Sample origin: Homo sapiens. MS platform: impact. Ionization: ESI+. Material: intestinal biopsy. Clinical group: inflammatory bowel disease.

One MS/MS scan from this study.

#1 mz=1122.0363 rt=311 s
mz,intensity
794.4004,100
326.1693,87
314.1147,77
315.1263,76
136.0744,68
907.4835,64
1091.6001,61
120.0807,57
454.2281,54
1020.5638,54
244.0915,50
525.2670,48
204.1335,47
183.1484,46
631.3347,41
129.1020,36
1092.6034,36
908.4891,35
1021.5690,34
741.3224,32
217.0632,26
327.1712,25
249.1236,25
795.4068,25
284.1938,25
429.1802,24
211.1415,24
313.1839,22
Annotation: Low-mass fragments fit 129.1020 C6H13N2O+.
